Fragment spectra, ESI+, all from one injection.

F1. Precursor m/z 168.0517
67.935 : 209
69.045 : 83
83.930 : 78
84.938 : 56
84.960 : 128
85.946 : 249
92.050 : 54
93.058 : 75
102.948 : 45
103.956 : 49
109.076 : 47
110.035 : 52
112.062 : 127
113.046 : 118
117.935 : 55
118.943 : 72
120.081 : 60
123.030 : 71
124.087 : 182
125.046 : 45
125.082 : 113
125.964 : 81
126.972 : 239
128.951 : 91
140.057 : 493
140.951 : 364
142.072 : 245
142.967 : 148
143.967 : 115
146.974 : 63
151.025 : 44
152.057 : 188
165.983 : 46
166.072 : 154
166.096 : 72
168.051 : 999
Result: Ion C5H6N5O2+, likely [M+H]+ of C5H5N5O2; structure open. Some main peaks are unassigned, so the spectrum may be mixed. RT = 5.6 min

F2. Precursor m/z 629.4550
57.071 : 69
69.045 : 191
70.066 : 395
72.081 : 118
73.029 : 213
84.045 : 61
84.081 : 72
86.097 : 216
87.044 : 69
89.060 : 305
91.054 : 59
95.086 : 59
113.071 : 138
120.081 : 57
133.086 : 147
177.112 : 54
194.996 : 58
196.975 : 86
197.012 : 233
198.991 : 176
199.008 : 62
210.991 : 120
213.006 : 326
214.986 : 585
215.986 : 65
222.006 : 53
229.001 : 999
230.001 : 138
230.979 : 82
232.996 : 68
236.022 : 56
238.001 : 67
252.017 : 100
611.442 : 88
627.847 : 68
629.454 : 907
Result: Low-mass fragments fit 133.086 C6H13O3+, 120.081 C8H10N+, 113.071 C5H9N2O+, 95.086 C7H11+, 91.054 C7H7+, 89.060 C4H9O2+, 87.044 C4H7O2+, 86.097 C5H12N+, 84.081 C5H10N+, 84.045 C4H6NO+, 73.029 C3H5O2+, 72.081 C4H10N+, 70.066 C4H8N+, 69.045 C3H5N2+, 57.071 C4H9+. Formula: undetermined. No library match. RT = 5.6 min

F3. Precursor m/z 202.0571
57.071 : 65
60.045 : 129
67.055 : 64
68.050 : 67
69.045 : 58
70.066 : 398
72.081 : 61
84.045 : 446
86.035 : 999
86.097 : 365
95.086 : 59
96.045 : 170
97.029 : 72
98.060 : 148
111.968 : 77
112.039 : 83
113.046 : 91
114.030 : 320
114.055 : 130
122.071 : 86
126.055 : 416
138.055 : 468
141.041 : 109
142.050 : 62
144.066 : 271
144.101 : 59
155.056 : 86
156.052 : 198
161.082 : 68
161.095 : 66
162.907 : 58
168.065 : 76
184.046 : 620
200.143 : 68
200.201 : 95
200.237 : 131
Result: Tentative composition C5H8N5O4+. RT = 5.6 min.
Assigned peaks: m/z 60.045 C2H6NO+; m/z 69.045 C3H5N2+; m/z 114.030 C3H4N3O2+; m/z 141.041 C4H5N4O2+; m/z 184.046 C5H6N5O3+

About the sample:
Mass spectrometer: Q Exactive
This injection: method: C8 column, positive mode, Q Exactive; run type: blank
Data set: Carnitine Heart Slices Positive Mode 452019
